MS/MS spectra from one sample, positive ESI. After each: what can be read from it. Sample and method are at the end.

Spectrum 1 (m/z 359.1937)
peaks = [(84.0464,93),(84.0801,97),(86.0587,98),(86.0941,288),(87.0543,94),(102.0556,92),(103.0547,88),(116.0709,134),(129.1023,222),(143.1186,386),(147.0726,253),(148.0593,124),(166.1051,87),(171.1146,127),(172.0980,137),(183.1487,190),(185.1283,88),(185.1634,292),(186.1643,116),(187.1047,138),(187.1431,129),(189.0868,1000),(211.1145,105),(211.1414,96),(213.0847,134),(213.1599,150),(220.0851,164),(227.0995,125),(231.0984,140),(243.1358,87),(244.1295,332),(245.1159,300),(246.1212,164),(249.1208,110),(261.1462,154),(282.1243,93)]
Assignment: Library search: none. No formula scored well. By mass alone: 116.0709 C5H10NO2+, 103.0547 C8H7+, 102.0556 C4H8NO2+, 87.0543 C3H7N2O+, 86.0587 C4H8NO+, 84.0801 C5H10N+. RT = 0.8 min

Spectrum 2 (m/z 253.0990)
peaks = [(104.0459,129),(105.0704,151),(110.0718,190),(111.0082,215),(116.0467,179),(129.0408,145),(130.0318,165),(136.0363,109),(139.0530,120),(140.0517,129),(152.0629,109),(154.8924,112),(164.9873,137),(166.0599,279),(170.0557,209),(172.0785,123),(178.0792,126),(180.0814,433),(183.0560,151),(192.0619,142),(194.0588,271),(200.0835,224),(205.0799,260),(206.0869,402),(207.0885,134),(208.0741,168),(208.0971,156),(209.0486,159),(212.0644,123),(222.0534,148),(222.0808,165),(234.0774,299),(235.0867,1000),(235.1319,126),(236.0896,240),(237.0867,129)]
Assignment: Best ion formula, uncertain: C15H13N2O2+. This scan alone may not settle the call. Some main peaks are unassigned, so the spectrum may be mixed. RT = 4.6 min

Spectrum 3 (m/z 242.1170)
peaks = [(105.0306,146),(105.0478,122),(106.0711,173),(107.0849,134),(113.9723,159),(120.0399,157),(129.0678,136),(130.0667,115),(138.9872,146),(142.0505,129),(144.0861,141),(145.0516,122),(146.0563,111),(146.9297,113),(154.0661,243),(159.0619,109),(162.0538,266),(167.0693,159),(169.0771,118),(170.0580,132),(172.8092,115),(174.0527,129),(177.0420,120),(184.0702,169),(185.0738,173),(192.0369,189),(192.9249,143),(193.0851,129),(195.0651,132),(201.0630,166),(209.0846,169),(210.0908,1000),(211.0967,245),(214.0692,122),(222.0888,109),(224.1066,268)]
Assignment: Likely formula C15H15NO2 ([M+H]+, ion C15H16NO2+). Some main peaks are unassigned, so the spectrum may be mixed. RT = 4.6 min

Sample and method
Species named by the depositors: Homo sapiens
Mass spectrometer: maXis
Preparation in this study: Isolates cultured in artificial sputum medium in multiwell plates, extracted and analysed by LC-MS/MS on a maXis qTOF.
Medium: artificial sputum medium
Material: culture
Dataset: CF Strains ASM Media
Keywords: Cystic Fibrosis, isolates, pathogen
